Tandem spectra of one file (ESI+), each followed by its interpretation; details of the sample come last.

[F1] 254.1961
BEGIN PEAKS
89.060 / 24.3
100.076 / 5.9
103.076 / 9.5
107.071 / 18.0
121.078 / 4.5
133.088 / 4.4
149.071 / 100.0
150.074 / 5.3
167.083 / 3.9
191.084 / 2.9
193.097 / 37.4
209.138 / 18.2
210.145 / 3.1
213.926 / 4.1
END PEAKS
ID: Tentative composition C11H28NO5+. A better scan would help confirm this. Some main peaks are unassigned, so the spectrum may be mixed. Retention time: 1.2 min.

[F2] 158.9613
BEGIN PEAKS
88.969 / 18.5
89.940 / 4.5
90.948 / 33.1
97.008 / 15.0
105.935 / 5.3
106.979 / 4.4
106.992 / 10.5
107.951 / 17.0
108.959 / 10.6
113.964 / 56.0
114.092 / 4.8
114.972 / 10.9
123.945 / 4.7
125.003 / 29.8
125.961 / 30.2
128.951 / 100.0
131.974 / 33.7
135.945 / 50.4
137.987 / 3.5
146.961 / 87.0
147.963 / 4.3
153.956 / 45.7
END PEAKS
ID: Reads as inorganic or metal-containing ion. Estimated probability 0.80. Retention time: 1.2 min.

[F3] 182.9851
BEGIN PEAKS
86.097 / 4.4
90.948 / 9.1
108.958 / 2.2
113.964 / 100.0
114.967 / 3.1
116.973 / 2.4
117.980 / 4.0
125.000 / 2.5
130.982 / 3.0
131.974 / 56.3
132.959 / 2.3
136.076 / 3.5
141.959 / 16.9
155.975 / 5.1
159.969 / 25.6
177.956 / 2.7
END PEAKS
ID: Reads as inorganic or metal-containing ion. Estimated probability 0.80. Retention time: 1.2 min.

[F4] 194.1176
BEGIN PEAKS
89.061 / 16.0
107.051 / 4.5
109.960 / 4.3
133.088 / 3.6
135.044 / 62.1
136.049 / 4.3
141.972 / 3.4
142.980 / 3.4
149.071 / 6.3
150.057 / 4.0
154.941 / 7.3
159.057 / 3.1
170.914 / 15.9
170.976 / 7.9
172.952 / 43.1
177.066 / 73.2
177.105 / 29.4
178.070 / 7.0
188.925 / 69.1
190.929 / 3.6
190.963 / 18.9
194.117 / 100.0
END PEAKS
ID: Assigned ions: 135.044 C8H7O2+, 107.051 C7H7O+. The ion is C11H16NO2+. Some main peaks are unassigned, so the spectrum may be mixed. Retention time: 1.2 min.

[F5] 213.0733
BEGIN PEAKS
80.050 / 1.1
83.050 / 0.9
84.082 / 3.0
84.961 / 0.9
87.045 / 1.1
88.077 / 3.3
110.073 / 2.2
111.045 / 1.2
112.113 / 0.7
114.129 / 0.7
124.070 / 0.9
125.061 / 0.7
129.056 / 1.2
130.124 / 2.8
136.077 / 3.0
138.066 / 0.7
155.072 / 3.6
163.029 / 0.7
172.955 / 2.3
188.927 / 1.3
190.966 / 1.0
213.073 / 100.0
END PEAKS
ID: Small ions: 87.045 C4H7O2+, 83.050 C5H7O+. Retention time: 1.2 min.

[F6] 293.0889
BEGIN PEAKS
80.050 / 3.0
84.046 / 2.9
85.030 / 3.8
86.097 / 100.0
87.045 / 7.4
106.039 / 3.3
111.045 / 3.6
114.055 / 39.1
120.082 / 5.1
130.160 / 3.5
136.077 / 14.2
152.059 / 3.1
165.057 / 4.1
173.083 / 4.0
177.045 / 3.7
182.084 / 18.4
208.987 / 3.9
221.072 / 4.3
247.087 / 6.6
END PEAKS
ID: Likely formula C12H18N2O4 ([M+K]+, ion C12H18KN2O4+). Another ion of the same compound would help confirm this. Estimated probability 0.77. Retention time: 1.2 min.

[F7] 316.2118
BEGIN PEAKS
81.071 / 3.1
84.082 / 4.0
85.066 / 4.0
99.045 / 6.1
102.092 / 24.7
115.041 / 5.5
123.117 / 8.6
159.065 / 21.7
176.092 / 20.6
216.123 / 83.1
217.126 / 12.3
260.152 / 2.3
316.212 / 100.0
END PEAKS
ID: Fragment formulas: 216.123 C10H18NO4+, 102.092 C5H12NO+. Tentatively COC(=O)CCC(=O)OCCN1C(C)(C)CC(O)CC1(C)C (C16H29NO5, [M+H]+). Estimated probability 0.65. Retention time: 1.2 min.
Chance of each structure for C16H29NO5 [M+H]+: COC(=O)CCC(=O)OCCN1C(C)(C)CC(O)CC1(C)C, p=65% | C=C(CC(=O)OC)OOCCN1C(C)(C)CC(O)CC1(C)C, p=6% | COC(=O)CCC(=O)OCCN1C(C)(C)CCC(O)C1(C)C, p=3% | other, p=26%

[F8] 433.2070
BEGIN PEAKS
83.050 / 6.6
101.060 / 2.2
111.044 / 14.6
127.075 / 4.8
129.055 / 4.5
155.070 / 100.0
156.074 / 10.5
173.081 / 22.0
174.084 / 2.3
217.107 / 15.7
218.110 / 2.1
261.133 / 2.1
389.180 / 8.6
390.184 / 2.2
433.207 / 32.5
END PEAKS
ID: Tentatively 1,4,7,14,17,20-hexaoxacyclohexacosane-8,13,21,26-tetrone, O=C1CCCCC(=O)OCCOCCOC(=O)CCCCC(=O)OCCOCCO1 (C20H32O10, [M+H]+). Class: Carboxylic acids and derivatives. Estimated probability 0.67. Retention time: 1.2 min.
Chance of each structure for C20H32O10 [M+H]+: 1,4,7,14,17,20-hexaoxacyclohexacosane-8,13,21,26-tetrone, O=C1CCCCC(=O)OCCOCCOC(=O)CCCCC(=O)OCCOCCO1, p=67% | other, p=33%

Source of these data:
Sample origin: Homo sapiens
MS platform: Q Exactive
Study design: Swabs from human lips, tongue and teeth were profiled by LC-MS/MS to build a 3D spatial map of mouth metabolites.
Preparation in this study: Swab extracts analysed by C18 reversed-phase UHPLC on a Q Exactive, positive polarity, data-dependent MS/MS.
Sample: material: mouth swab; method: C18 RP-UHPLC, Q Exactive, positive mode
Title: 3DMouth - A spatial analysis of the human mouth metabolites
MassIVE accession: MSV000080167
